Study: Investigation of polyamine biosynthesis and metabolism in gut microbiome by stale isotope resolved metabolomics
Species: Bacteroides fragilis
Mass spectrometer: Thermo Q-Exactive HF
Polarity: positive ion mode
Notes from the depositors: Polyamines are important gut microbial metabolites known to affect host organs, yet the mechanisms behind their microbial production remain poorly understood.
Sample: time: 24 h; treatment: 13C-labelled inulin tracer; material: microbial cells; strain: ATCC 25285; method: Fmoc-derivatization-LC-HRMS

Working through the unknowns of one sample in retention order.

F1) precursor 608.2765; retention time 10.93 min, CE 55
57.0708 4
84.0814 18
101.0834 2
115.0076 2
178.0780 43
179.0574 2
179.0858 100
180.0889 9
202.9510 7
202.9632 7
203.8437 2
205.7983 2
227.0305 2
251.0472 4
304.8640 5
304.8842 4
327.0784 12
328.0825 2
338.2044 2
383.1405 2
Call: [M+NH4]+ of C36H34N2O6; best candidate, uncertain: Fmoc-Lys(Fmoc)-OH, O=C(NCCCCC(NC(=O)OCC1c2ccccc2-c2ccccc21)C(=O)O)OCC1c2ccccc2-c2ccccc21. Class: Fluorenes.
Peak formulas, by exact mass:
- 57.0708 = C4H9+
- 84.0814 = C5H10N+
- 178.0780 = C14H10+•
- 179.0858 = C14H11+
- 327.0784 = C20H11N2O3+
Possible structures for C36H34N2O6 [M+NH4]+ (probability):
- Fmoc-Lys(Fmoc)-OH, O=C(NCCCCC(NC(=O)OCC1c2ccccc2-c2ccccc21)C(=O)O)OCC1c2ccccc2-c2ccccc21, p=0.65
- CC(CCCNC(=O)OCC1c2ccccc2-c2ccccc21)(NC(=O)OCC1c2ccccc2-c2ccccc21)C(=O)O, p=0.03
- NC(CCCCN(C(=O)OCC1c2ccccc2-c2ccccc21)C(=O)OCC1c2ccccc2-c2ccccc21)C(=O)O, p=0.03
- none of these, p=0.29

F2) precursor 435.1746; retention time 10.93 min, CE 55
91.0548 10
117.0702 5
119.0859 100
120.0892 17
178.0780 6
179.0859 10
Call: Tentative formulas, best first: C33H23O+, score 0.55. If C33H23O+: assigned ions: 179.0859 C14H11+, 119.0859 C9H11+, 117.0702 C9H9+, 91.0548 C7H7+. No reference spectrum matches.

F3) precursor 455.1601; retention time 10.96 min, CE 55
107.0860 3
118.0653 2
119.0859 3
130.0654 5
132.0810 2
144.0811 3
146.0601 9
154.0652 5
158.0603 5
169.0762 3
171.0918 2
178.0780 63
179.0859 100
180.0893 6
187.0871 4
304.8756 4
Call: Tentative composition C27H23N2O5+.
Peak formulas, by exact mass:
- 130.0654 = C9H8N+
- 146.0601 = C9H8NO+
- 154.0652 = C11H8N+
- 158.0603 = C10H8NO+
- 178.0780 = C14H10+•
- 179.0859 = C14H11+
- 187.0871 = C11H11N2O+
Possible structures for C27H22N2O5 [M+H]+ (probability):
- O=Cn1cc(CC(NC(=O)OCC2c3ccccc3-c3ccccc32)C(=O)O)c2ccccc21, p=0.35
- O=CN(C(=O)OCC1c2ccccc2-c2ccccc21)C(Cc1c[nH]c2ccccc12)C(=O)O, p=0.04
- O=Cc1[nH]c2ccccc2c1CC(NC(=O)OCC1c2ccccc2-c2ccccc21)C(=O)O, p=0.03
- none of these, p=0.58

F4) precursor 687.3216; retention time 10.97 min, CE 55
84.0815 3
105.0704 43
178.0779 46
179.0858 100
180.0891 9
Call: Ion C46H43N2O4+, likely [2M+H]+ of C23H21NO2; structure open. This ion alone may not settle the call.
Peak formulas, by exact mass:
- 105.0704 = C8H9+
- 178.0779 = C14H10+•
- 179.0858 = C14H11+

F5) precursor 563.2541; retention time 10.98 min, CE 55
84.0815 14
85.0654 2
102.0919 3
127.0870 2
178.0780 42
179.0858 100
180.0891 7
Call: Tentative composition C35H35N2O5+. Class: Fluorenes.
Peak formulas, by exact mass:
- 84.0815 = C5H10N+
- 178.0780 = C14H10+•
- 179.0858 = C14H11+

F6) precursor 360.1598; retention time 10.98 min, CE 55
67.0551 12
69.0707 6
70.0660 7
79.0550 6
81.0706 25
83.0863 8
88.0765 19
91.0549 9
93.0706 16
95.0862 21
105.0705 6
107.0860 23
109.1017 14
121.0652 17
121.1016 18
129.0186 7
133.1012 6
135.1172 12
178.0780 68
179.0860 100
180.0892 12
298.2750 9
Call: The ion is C23H22NO3+. Class: Fluorenes. This scan alone may not settle the call.
Peak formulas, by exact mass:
- 67.0551 = C5H7+
- 69.0707 = C5H9+
- 70.0660 = C4H8N+
- 79.0550 = C6H7+
- 81.0706 = C6H9+
- 83.0863 = C6H11+
- 88.0765 = C4H10NO+
- 91.0549 = C7H7+
- 93.0706 = C7H9+
- 95.0862 = C7H11+
- 105.0705 = C8H9+
- 107.0860 = C8H11+
- 109.1017 = C8H13+
- 121.0652 = C8H9O+
- 121.1016 = C9H13+
- 133.1012 = C10H13+
- 135.1172 = C10H15+
- 178.0780 = C14H10+•
- 179.0860 = C14H11+

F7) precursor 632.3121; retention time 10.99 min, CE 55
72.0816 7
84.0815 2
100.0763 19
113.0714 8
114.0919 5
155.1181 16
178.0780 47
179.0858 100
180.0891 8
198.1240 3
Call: By mass alone: 113.0714 C5H9N2O+, 100.0763 C5H10NO+, 72.0816 C4H10N+. No confident formula. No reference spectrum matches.

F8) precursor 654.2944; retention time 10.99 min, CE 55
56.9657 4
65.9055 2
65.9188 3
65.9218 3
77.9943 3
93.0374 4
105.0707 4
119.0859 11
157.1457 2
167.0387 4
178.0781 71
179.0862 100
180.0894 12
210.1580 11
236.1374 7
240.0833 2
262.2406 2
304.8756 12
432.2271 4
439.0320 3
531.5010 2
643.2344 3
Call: Tentative composition C39H41N3NaO5+.
Peak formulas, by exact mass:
- 119.0859 = C9H11+
- 178.0781 = C14H10+•
- 179.0862 = C14H11+
- 210.1580 = C9H21N3NaO+
- 236.1374 = C10H19N3NaO2+
- 432.2271 = C24H31N3NaO3+
